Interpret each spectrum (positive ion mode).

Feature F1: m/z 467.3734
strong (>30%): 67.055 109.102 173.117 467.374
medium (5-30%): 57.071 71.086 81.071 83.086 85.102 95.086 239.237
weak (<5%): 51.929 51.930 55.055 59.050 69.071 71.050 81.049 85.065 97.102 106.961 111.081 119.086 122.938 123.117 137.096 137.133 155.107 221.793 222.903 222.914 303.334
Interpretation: Best ion formula, uncertain: C28H51O5+. (p = 0.81). Observed at 956 s.
Fragment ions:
m/z 57.071 C4H9+
m/z 67.055 C5H7+
m/z 69.071 C5H9+
m/z 71.086 C5H11+
m/z 81.071 C6H9+
m/z 83.086 C6H11+
m/z 85.102 C6H13+
m/z 95.086 C7H11+
m/z 97.102 C7H13+
m/z 109.102 C8H13+
m/z 119.086 C9H11+
m/z 123.117 C9H15+
m/z 137.096 C9H13O+
m/z 155.107 C9H15O2+
m/z 173.117 C9H17O3+
m/z 467.374 C28H51O5+ (precursor)

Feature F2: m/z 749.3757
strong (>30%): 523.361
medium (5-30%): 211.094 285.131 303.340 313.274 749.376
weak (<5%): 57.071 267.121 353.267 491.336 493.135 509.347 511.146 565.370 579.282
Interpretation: Best ion formula, uncertain: C34H62NaO14S+. This ion alone may not settle the call. (p = 0.62). Observed at 957 s.
Fragment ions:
m/z 211.094 C9H16NaO4+
m/z 313.274 C19H37O3+
m/z 749.376 C34H62NaO14S+ (precursor)

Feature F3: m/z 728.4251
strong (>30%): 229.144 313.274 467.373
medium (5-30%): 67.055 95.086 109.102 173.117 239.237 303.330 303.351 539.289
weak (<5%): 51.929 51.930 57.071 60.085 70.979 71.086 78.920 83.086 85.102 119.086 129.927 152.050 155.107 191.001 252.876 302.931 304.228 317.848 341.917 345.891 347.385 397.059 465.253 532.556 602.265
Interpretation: Tentatively the lipid SQDG 25:1;O (C34H62O13S, [M+NH4]+). (p = 0.82). Observed at 958 s.
Fragment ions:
m/z 57.071 C4H9+
m/z 67.055 C5H7+
m/z 95.086 C7H11+
m/z 109.102 C8H13+
m/z 155.107 C9H15O2+
m/z 173.117 C9H17O3+
m/z 229.144 C12H21O4+
m/z 239.237 C16H31O+
m/z 313.274 C19H37O3+
m/z 539.289 C25H47O10S+

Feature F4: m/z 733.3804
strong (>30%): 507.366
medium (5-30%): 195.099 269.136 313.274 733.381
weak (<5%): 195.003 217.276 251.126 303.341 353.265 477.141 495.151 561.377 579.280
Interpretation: Tentatively the lipid SQDG 25:1;O (C34H62O13S, [M+Na]+). This ion alone may not settle the call. (p = 0.76). Observed at 960 s.
Fragment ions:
m/z 195.099 C9H16NaO3+
m/z 313.274 C19H37O3+
m/z 495.151 C18H32NaO12S+
m/z 733.381 C34H62NaO13S+ (precursor)

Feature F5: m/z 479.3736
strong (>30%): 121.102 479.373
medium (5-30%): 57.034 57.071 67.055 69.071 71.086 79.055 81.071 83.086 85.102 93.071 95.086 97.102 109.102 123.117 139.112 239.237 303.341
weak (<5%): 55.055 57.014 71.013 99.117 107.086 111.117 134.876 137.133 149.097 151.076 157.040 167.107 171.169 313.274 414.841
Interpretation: Best ion formula, uncertain: C29H51O5+. This scan alone may not settle the call. (p = 0.75). Observed at 960 s.
Fragment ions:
m/z 55.055 C4H7+
m/z 57.034 C3H5O+
m/z 57.071 C4H9+
m/z 67.055 C5H7+
m/z 69.071 C5H9+
m/z 71.013 C3H3O2+
m/z 71.086 C5H11+
m/z 79.055 C6H7+
m/z 81.071 C6H9+
m/z 83.086 C6H11+
m/z 85.102 C6H13+
m/z 93.071 C7H9+
m/z 95.086 C7H11+
m/z 97.102 C7H13+
m/z 99.117 C7H15+
m/z 107.086 C8H11+
m/z 109.102 C8H13+
m/z 111.117 C8H15+
m/z 121.102 C9H13+
m/z 123.117 C9H15+
m/z 137.133 C10H17+
m/z 139.112 C9H15O+
m/z 149.097 C10H13O+
m/z 151.076 C9H11O2+
m/z 167.107 C10H15O2+
m/z 239.237 C16H31O+
m/z 313.274 C19H37O3+
m/z 479.373 C29H51O5+ (precursor)

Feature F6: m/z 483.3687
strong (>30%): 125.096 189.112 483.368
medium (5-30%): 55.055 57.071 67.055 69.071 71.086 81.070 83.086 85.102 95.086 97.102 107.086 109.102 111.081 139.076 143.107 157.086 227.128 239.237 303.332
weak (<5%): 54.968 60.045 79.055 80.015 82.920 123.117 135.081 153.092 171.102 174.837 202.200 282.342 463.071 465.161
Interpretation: Best ion formula, uncertain: C28H51O6+. Observed at 962 s.
Fragment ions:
m/z 55.055 C4H7+
m/z 57.071 C4H9+
m/z 67.055 C5H7+
m/z 69.071 C5H9+
m/z 71.086 C5H11+
m/z 79.055 C6H7+
m/z 81.070 C6H9+
m/z 83.086 C6H11+
m/z 85.102 C6H13+
m/z 95.086 C7H11+
m/z 97.102 C7H13+
m/z 107.086 C8H11+
m/z 109.102 C8H13+
m/z 111.081 C7H11O+
m/z 123.117 C9H15+
m/z 125.096 C8H13O+
m/z 135.081 C9H11O+
m/z 139.076 C8H11O2+
m/z 143.107 C8H15O2+
m/z 153.092 C9H13O2+
m/z 157.086 C8H13O3+
m/z 171.102 C9H15O3+
m/z 189.112 C9H17O4+
m/z 227.128 C12H19O4+
m/z 239.237 C16H31O+
m/z 483.368 C28H51O6+ (precursor)

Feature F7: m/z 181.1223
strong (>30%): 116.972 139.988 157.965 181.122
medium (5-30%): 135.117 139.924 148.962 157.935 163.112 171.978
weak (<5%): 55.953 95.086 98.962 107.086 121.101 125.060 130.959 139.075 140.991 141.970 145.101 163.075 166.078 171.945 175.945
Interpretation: Best ion formula, uncertain: C11H17O2+. The call may need more than this one scan. Some main peaks are unassigned, so the spectrum may be mixed. Observed at 988 s.

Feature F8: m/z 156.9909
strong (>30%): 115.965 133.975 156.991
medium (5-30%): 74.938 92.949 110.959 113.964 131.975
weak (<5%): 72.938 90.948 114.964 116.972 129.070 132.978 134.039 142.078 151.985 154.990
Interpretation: Likely inorganic or metal-containing ion. (p = 0.80). Observed at 992 s.

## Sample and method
Listed for the study as a whole: Synechococcus, environmental samples
Acquired on: Orbitrap QExactive HF
Preparation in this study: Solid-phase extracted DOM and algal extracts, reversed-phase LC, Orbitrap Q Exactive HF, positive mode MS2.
Material: algal extract
Dataset: DOM Interlab-LCMS 2021 - lab15
Keywords: DOM, Interlab Study
